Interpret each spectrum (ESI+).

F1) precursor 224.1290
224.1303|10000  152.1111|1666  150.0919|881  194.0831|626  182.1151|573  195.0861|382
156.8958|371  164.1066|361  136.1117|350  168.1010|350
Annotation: Precursor loses C2H4O2 to 164.1066. No confident formula. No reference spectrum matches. tR 163 s.

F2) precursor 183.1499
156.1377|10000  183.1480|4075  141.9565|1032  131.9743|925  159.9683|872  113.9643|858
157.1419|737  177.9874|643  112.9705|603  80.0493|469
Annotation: Ion C10H19N2O+, likely [M+H]+ of C10H18N2O; structure open. A better scan would help confirm this. Estimated probability 0.86. tR 167 s.
Fragment ions: m/z 80.0493 C5H6N+ | m/z 156.1377 C9H18NO+ (HCN lost) | m/z 183.1480 C10H19N2O+ (precursor)

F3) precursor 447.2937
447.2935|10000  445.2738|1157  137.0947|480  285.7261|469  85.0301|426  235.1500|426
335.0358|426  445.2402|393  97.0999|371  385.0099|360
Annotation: Tentative composition C21H44NaO8+. This ion alone may not settle the call. tR 168 s.

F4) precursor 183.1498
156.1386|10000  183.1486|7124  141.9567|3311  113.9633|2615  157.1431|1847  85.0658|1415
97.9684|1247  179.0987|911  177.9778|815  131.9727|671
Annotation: The ion is C10H19N2O+. A better scan would help confirm this. tR 168 s.

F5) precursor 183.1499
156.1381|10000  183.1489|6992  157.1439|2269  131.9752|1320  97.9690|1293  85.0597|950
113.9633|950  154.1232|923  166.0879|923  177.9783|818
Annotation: Ion C10H19N2O+, likely [M+H]+ of C10H18N2O; structure open. A better scan would help confirm this. Estimated probability 0.85. tR 172 s.
Fragment ions: m/z 154.1232 C9H16NO+ (CH3N lost) | m/z 156.1381 C9H18NO+ (HCN lost) | m/z 183.1489 C10H19N2O+ (precursor)

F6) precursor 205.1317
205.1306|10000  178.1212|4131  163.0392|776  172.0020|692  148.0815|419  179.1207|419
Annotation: The ion is C10H18N2NaO+. A better scan would help confirm this. Estimated probability 0.91. tR 173 s.
Fragment ions: m/z 178.1212 C9H17NNaO+ (HCN lost) | m/z 205.1306 C10H18N2NaO+ (precursor)

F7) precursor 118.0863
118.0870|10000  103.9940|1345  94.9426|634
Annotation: The ion is C5H12NO2+. A better scan would help confirm this. tR 177 s.

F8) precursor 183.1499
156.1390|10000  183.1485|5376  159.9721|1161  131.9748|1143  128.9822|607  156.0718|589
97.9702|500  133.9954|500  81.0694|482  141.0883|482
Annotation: Ion C10H19N2O+, likely [M+H]+ of C10H18N2O; structure open. Estimated probability 0.90. tR 181 s.
Fragment ions: m/z 81.0694 C6H9+ | m/z 156.1390 C9H18NO+ (HCN lost) | m/z 183.1485 C10H19N2O+ (precursor)

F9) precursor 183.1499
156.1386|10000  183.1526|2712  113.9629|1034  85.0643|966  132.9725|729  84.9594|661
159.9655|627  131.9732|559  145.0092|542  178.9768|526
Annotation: Ion C10H19N2O+, likely [M+H]+ of C10H18N2O; structure open. A better scan would help confirm this. Estimated probability 0.86. tR 183 s.
Fragment ions: m/z 85.0643 C5H9O+ (C5H10N2 lost) | m/z 156.1386 C9H18NO+ (HCN lost)

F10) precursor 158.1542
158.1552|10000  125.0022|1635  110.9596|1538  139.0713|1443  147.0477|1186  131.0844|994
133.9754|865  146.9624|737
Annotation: Tentative composition C9H20NO+. tR 185 s.

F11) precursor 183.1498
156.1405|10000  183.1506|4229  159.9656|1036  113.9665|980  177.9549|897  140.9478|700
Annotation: The ion is C10H19N2O+. A better scan would help confirm this. Some main peaks are unassigned, so the spectrum may be mixed. tR 186 s.

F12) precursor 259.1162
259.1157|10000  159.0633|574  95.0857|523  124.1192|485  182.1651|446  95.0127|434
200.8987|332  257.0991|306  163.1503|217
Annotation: Tentative composition C12H19O6+. This ion alone may not settle the call. tR 186 s.

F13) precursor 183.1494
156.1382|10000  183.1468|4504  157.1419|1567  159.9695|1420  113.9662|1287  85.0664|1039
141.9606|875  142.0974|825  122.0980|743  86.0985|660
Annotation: Ion C10H19N2O+, likely [M+H]+ of C10H18N2O; structure open. A better scan would help confirm this. Estimated probability 0.89. tR 189 s.
Fragment ions: m/z 156.1382 C9H18NO+ (HCN lost)

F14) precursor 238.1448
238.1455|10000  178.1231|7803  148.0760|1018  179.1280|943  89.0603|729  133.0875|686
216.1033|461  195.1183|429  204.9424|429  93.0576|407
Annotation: Precursor loses C2H4O2 to 178.1231. Tentative formulas, best first: C13H20NO3+ (48% of fragment height). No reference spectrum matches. tR 189 s.

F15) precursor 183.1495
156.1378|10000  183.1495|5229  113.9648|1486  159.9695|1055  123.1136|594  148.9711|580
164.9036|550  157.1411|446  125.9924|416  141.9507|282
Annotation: Ion C10H19N2O+, likely [M+H]+ of C10H18N2O; structure open. A better scan would help confirm this. Estimated probability 0.89. tR 190 s.
Fragment ions: m/z 156.1378 C9H18NO+ (HCN lost) | m/z 183.1495 C10H19N2O+ (precursor)

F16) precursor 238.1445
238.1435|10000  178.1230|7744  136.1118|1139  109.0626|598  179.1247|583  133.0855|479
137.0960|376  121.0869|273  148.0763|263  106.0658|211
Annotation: Ion C13H20NO3+, likely [M+H]+ of C13H19NO3; structure open. Estimated probability 0.83. tR 190 s.
Fragment ions: m/z 136.1118 C9H14N+ | m/z 137.0960 C9H13O+ | m/z 178.1230 C11H16NO+ (C2H4O2 lost) | m/z 238.1435 C13H20NO3+ (precursor)

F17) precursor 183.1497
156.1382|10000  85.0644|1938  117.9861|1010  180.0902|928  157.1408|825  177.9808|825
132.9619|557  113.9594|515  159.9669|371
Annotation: Ion C10H19N2O+, likely [M+H]+ of C10H18N2O; structure open. A better scan would help confirm this. Estimated probability 0.88. tR 191 s.
Fragment ions: m/z 85.0644 C5H9O+ (C5H10N2 lost) | m/z 156.1382 C9H18NO+ (HCN lost)

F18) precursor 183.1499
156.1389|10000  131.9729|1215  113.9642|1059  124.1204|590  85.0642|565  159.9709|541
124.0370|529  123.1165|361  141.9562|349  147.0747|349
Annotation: Ion C10H19N2O+, likely [M+H]+ of C10H18N2O; structure open. Estimated probability 0.90. tR 195 s.
Fragment ions: m/z 85.0642 C5H9O+ (C5H10N2 lost) | m/z 156.1389 C9H18NO+ (HCN lost)

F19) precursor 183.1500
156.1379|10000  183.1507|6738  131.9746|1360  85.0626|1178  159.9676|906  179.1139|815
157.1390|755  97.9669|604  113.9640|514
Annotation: Precursor loses HCN to 156.1379. Tentative formulas, best first: C10H19N2O+ (33% of fragment height). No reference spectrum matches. tR 198 s.

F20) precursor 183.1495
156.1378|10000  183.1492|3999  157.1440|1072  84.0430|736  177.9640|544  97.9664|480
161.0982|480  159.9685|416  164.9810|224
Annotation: Ion C10H19N2O+, likely [M+H]+ of C10H18N2O; structure open. A better scan would help confirm this. Estimated probability 0.86. tR 199 s.
Fragment ions: m/z 156.1378 C9H18NO+ (HCN lost) | m/z 183.1492 C10H19N2O+ (precursor)

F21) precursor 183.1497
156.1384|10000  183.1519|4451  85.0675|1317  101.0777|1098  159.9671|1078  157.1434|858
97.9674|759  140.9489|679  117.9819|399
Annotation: Ion C10H19N2O+, likely [M+H]+ of C10H18N2O; structure open. A better scan would help confirm this. Estimated probability 0.86. tR 200 s.
Fragment ions: m/z 156.1384 C9H18NO+ (HCN lost)

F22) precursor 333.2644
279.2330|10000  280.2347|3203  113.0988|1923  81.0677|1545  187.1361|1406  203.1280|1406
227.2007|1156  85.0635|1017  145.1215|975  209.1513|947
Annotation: Tentative composition C18H37O5+. Class: Fatty Acyls. Estimated probability 0.61. tR 201 s.
Possible structures for C18H36O5 [M+H]+ (probability): Isophloionolic acid, O=C(O)CCCCCCCC(O)C(O)CCCCCCCCO (18%) | 9,10,13-trihydroxystearic acid, CCCCCC(O)CCC(O)C(O)CCCCCCCC(=O)O (7%) | 9,10,12-trihydroxyoctadecanoic acid, CCCCCCC(O)CC(O)C(O)CCCCCCCC(=O)O (6%) | 9,10,14-trihydroxyoctadecanoic acid, CCCCC(O)CCCC(O)C(O)CCCCCCCC(=O)O (4%) | 10,13,16-trihydroxyoctadecanoic acid, CCC(O)CCC(O)CCC(O)CCCCCCCCC(=O)O (3%) | not listed (62%)
Fragment ions: m/z 145.1215 C8H17O2+ | m/z 203.1280 C10H19O4+ | m/z 227.2007 C14H27O2+ | m/z 279.2330 C18H31O2+ (3 H2O lost)

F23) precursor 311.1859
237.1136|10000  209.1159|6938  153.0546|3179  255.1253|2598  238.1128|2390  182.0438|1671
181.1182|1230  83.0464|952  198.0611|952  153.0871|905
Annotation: Tentative composition C17H27O5+. tR 202 s.

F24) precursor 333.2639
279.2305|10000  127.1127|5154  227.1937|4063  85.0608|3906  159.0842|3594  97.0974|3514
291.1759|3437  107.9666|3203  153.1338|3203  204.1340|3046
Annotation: Tentative composition C18H37O5+. Some main peaks are unassigned, so the spectrum may be mixed. tR 203 s.

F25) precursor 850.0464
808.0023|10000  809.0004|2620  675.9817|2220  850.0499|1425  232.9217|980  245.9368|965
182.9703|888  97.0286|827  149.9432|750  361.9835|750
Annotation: Precursor loses C3H6 to 808.0023. No confident formula. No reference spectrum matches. tR 205 s.

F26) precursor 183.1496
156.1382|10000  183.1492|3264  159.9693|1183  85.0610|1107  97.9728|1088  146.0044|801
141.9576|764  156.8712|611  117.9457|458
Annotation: Ion C10H19N2O+, likely [M+H]+ of C10H18N2O; structure open. Estimated probability 0.89. tR 208 s.
Fragment ions: m/z 156.1382 C9H18NO+ (HCN lost) | m/z 183.1492 C10H19N2O+ (precursor)

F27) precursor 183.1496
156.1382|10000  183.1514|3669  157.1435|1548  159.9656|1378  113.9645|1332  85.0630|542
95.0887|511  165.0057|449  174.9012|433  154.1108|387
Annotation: Ion C10H19N2O+, likely [M+H]+ of C10H18N2O; structure open. A better scan would help confirm this. Estimated probability 0.91. tR 216 s.
Fragment ions: m/z 156.1382 C9H18NO+ (HCN lost)

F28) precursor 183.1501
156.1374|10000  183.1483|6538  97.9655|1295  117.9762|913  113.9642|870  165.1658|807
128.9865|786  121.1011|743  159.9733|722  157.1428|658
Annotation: Ion C10H19N2O+, likely [M+H]+ of C10H18N2O; structure open. A better scan would help confirm this. Estimated probability 0.83. tR 216 s.
Fragment ions: m/z 121.1011 C9H13+ (CH6N2O lost) | m/z 156.1374 C9H18NO+ (HCN lost) | m/z 183.1483 C10H19N2O+ (precursor)

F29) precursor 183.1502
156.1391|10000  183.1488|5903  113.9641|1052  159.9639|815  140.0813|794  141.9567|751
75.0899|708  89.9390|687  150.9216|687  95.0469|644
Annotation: Ion C10H19N2O+, likely [M+H]+ of C10H18N2O; structure open. A better scan would help confirm this. Estimated probability 0.89. tR 217 s.
Fragment ions: m/z 156.1391 C9H18NO+ (HCN lost) | m/z 183.1488 C10H19N2O+ (precursor)

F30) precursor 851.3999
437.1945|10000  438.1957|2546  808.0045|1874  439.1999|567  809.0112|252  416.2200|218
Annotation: Tentative composition C48H60NaO12+. Estimated probability 0.79. tR 221 s.

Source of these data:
Instrument: maXis
Sample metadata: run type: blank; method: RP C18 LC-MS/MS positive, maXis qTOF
Dataset: AMG 500 antibiotics 09222016
Tags: Fecal, American Gut, antibiotic
Repository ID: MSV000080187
